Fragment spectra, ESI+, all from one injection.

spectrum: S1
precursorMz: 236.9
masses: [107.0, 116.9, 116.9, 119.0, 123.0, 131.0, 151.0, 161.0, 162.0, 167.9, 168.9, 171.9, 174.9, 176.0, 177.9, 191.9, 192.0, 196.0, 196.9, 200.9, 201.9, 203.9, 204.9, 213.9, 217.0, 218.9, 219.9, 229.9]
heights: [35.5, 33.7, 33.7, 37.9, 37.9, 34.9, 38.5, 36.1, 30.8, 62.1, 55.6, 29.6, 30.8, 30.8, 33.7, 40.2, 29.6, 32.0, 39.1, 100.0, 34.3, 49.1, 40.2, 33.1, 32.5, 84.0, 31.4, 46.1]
Likely inorganic or metal-containing ion. Estimated probability 0.65. Retention time: 140 s.

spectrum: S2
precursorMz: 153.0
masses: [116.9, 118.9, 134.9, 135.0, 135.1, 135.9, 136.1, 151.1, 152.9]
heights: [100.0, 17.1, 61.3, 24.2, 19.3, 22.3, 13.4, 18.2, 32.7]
Likely inorganic or metal-containing ion. Estimated probability 0.80. Retention time: 132 s.

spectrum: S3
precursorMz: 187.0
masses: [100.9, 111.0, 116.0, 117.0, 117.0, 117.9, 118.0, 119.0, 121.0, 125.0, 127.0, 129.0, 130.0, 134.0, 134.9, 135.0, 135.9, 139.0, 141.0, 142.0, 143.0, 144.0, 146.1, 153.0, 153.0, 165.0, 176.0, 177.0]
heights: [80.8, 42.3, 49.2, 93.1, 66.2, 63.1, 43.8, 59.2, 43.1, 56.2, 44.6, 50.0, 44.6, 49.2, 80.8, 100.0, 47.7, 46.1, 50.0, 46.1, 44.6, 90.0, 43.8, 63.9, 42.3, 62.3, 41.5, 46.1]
Likely inorganic or metal-containing ion. Estimated probability 0.65. Retention time: 140 s.

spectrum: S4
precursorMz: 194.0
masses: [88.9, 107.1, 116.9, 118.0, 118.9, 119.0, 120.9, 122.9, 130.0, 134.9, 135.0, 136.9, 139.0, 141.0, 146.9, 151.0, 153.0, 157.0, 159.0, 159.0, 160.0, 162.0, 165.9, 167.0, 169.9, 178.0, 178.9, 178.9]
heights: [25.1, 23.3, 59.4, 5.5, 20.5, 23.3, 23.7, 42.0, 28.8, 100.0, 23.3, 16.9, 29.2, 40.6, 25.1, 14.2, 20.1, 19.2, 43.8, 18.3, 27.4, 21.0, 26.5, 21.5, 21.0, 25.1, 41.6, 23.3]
Likely inorganic or metal-containing ion. Estimated probability 0.65. Retention time: 146 s.

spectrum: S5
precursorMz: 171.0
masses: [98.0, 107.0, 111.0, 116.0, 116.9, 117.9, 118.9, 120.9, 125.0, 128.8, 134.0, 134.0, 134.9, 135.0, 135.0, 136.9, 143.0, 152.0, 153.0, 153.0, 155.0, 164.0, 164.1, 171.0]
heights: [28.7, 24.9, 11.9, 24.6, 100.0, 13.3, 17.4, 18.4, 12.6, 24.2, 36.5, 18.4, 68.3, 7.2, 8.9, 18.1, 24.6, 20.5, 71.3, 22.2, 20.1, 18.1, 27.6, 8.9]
Likely inorganic or metal-containing ion. Estimated probability 0.80. Retention time: 143 s.

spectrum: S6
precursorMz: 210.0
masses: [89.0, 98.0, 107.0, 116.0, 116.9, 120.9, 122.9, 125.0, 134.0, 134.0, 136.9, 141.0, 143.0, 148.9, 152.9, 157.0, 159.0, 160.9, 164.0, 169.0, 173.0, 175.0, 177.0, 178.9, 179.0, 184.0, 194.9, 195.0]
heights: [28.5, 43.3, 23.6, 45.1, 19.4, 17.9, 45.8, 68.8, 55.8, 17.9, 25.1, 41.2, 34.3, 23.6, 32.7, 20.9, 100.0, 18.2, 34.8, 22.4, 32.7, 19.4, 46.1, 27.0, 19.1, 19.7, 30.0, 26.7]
Likely inorganic or metal-containing ion. Estimated probability 0.65. Retention time: 142 s.

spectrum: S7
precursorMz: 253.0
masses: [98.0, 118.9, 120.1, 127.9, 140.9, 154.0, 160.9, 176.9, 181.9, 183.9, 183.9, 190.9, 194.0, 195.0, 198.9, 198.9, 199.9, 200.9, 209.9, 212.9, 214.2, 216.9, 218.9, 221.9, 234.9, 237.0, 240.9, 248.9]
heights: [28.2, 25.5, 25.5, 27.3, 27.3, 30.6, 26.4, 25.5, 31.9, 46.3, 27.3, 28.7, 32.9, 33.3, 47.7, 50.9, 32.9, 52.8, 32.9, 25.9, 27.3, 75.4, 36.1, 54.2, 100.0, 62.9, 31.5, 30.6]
Likely inorganic or metal-containing ion. Estimated probability 0.65. Retention time: 143 s.

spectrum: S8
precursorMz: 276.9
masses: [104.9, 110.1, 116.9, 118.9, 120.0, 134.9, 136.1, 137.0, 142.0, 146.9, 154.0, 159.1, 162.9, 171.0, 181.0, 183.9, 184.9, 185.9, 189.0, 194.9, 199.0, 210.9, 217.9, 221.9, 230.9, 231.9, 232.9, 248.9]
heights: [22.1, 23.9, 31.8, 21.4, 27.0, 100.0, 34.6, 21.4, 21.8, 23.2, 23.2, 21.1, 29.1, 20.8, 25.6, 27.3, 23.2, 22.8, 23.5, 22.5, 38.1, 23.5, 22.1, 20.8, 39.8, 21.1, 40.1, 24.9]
Likely inorganic or metal-containing ion. Estimated probability 0.65. Retention time: 137 s.

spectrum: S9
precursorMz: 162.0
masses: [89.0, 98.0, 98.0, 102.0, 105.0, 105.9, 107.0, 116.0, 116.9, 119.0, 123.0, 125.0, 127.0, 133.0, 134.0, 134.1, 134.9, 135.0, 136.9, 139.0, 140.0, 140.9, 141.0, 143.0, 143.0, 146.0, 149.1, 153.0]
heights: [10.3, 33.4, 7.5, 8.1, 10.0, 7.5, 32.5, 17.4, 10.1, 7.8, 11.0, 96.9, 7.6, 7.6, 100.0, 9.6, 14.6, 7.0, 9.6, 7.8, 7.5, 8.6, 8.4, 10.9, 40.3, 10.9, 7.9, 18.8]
Likely inorganic or metal-containing ion. Estimated probability 0.80. Retention time: 135 s.

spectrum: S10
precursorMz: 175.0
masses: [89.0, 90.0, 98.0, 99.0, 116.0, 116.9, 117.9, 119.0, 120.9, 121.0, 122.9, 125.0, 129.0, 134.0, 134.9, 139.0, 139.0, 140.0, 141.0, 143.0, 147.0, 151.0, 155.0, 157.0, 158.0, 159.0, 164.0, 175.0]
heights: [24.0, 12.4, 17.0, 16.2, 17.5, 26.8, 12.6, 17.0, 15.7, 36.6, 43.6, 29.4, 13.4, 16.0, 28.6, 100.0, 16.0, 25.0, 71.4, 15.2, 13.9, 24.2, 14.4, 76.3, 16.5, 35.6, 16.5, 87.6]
Likely inorganic or metal-containing ion. Estimated probability 0.80. Retention time: 146 s.

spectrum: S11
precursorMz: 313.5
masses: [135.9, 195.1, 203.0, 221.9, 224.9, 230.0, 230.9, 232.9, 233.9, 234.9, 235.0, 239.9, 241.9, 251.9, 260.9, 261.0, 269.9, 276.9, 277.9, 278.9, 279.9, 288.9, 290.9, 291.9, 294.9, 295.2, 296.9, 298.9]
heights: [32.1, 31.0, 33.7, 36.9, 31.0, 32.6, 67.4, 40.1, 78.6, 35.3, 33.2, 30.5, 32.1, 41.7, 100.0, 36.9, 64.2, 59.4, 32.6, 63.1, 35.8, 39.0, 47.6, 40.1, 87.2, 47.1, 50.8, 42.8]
Likely inorganic or metal-containing ion. Estimated probability 0.65. Retention time: 134 s.

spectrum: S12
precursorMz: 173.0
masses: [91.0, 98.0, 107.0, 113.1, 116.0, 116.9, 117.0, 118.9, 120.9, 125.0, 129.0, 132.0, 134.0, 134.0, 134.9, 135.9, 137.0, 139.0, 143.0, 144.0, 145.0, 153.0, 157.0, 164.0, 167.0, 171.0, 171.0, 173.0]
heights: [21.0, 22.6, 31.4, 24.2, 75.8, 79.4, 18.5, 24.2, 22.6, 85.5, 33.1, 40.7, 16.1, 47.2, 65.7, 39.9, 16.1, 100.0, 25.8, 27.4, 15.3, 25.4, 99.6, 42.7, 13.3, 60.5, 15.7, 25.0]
Likely inorganic or metal-containing ion. Estimated probability 0.65. Retention time: 138 s.

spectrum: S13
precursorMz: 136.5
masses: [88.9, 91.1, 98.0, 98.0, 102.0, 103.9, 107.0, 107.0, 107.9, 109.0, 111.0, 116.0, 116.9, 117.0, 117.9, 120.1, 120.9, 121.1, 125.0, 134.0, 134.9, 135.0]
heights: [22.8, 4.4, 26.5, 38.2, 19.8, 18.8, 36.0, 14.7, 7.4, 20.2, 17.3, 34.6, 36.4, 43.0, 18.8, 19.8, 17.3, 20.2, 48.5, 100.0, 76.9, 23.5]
Likely inorganic or metal-containing ion. Estimated probability 0.80. Retention time: 134 s.

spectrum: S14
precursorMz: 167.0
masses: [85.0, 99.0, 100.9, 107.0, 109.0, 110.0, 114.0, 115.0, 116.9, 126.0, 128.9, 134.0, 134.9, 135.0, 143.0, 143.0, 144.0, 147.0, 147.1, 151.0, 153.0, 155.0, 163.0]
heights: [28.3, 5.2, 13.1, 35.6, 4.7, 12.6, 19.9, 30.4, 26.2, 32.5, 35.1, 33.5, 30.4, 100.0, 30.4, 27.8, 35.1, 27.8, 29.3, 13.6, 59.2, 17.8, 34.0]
Likely inorganic or metal-containing ion. Estimated probability 0.65. Retention time: 133 s.

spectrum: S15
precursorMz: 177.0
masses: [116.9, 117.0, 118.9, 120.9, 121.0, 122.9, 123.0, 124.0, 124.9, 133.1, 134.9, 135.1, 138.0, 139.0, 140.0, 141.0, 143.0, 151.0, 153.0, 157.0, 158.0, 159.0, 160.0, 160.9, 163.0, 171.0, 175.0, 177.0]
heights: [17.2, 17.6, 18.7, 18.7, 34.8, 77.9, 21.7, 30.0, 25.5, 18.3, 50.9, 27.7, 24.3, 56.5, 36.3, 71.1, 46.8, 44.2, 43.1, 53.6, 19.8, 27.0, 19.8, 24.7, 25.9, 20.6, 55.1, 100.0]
Likely inorganic or metal-containing ion. Estimated probability 0.80. Retention time: 136 s.

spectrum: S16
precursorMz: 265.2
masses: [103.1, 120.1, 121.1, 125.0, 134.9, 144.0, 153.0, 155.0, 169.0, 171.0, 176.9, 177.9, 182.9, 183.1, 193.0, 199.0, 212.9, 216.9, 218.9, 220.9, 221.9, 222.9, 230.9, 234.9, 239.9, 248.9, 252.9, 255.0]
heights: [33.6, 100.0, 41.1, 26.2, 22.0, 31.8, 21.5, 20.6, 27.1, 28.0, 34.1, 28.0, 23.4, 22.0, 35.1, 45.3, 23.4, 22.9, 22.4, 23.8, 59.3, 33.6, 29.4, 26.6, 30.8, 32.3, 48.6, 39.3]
Best ion formula, uncertain: C14H21N2O3+. A better scan would help confirm this. Retention time: 145 s.

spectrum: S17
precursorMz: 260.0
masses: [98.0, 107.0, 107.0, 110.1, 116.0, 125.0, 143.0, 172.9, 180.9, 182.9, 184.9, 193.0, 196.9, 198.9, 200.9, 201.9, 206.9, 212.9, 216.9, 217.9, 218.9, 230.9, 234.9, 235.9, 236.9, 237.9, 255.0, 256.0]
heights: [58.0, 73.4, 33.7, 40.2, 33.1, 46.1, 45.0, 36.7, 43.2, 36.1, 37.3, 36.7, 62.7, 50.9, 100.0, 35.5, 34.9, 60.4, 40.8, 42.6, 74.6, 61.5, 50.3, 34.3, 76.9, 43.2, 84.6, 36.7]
Likely inorganic or metal-containing ion. Estimated probability 0.65. Retention time: 144 s.

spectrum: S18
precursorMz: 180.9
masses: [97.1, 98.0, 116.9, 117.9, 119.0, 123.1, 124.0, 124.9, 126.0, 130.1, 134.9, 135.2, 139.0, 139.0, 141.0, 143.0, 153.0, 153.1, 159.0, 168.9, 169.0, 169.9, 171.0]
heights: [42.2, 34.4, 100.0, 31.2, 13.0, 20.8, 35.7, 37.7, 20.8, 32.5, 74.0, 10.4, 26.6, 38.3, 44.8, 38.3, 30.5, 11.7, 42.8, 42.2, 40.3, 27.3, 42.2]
Likely inorganic or metal-containing ion. Estimated probability 0.65. Retention time: 133 s.

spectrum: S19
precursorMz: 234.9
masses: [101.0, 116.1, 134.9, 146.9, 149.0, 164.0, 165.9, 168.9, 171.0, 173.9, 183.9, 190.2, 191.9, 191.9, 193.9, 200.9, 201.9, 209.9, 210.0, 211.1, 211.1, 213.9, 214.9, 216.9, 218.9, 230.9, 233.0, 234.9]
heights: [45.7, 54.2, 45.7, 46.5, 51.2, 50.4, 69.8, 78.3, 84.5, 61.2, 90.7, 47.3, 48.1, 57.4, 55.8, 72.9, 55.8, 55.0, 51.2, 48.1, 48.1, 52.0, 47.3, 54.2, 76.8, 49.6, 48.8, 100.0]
Likely inorganic or metal-containing ion. Estimated probability 0.65. Retention time: 149 s.

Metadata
Sample origin: Homo sapiens
MS platform: maXis
Sample metadata: clinical group: cystic fibrosis; extract: ethyl acetate then methanol; material: sputum; method: Bruker maXis qTOF, positive mode, LC-MS/MS
Project: CF Sputum Samples Exacerbation Longitudinal
